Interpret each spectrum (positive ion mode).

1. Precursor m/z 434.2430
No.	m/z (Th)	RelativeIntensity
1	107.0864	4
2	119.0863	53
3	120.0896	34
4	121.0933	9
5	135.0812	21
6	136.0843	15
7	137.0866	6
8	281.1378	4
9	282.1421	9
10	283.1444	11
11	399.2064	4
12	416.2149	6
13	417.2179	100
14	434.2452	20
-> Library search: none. Formula candidates: C26H32N3O3+ (score 0.85, explains 80%). Top candidate: [M+H]+ of C26H31N3O3. If C26H32N3O3+: fragment formulas: 417.2179 C26H29N2O3+, 283.1444 C17H19N2O2+, 135.0812 C9H11O+, 119.0863 C9H11+, 107.0864 C8H11+. Precursor loses NH3 to 417.2179. Retention time: 0.8 min.

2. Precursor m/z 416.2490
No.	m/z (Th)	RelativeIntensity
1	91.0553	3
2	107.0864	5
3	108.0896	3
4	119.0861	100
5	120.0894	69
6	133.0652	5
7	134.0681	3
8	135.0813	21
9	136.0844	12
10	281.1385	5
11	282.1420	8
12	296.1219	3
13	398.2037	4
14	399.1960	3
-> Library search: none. Formula: undetermined. Small ions: 135.0813 C9H11O+, 119.0861 C9H11+. Retention time: 0.8 min.

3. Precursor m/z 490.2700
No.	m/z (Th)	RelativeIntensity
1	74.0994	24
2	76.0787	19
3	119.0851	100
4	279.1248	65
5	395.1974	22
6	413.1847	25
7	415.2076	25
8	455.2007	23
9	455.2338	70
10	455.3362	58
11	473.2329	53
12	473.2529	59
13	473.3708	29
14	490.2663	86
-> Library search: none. Formula candidates: C20H46NO8P2+ (score 0.15, explains 57%). Precursor loses H2O + NH3 to 455.2338. Small ions: 119.0851 C9H11+. Retention time: 0.8 min.

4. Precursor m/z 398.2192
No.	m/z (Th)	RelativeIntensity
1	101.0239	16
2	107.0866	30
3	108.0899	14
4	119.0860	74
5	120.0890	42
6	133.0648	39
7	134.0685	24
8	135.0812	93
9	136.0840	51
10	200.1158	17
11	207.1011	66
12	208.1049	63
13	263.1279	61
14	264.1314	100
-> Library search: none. Formula: undetermined. Small ions: 135.0812 C9H11O+, 119.0860 C9H11+, 107.0866 C8H11+, 101.0239 C4H5O3+. Retention time: 1.1 min.

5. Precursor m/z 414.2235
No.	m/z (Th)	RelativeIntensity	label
1	88.1133	4
2	107.0855	2
3	119.0866	19	C9H11+
4	129.0572	2
5	133.0653	16	C9H9O+
6	135.0811	10	C9H11O+
7	157.1027	2
8	171.1182	2
9	199.1125	3
10	201.1270	4	C14H17O+
11	207.1021	8	C12H15O3+
12	247.1350	2
13	263.1283	21	C15H19O4+
14	397.2003	100	C24H29O5+
-> C24H32NO5+; most likely C24H28O5 as [M+NH4]+. No structure assigned. Retention time: 1.2 min.

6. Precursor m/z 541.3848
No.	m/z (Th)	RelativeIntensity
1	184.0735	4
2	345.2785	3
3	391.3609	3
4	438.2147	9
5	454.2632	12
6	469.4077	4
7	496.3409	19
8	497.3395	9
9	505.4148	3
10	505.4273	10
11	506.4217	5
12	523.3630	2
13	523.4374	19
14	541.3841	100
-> Best ion formula, uncertain: C32H54NaO5+. Another ion of the same compound would help confirm this. Retention time: 1.5 min.

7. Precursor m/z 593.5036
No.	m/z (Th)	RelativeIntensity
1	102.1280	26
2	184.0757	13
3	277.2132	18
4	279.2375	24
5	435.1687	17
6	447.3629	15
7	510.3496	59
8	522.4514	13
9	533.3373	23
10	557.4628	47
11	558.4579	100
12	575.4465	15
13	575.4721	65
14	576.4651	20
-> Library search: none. Formula: undetermined. Small ions: 102.1280 C6H16N+. Retention time: 2.0 min.

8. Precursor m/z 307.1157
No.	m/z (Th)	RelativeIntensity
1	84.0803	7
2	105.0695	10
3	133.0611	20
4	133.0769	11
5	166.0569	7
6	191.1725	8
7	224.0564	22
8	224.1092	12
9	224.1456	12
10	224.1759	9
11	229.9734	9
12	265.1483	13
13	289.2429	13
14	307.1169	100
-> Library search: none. Formula: undetermined. Small ions: 105.0695 C8H9+, 84.0803 C5H10N+. Possible markers: 84.0803 (lysine or pipecolate immonium). Retention time: 2.1 min.

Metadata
Run type: pooled QC
Method: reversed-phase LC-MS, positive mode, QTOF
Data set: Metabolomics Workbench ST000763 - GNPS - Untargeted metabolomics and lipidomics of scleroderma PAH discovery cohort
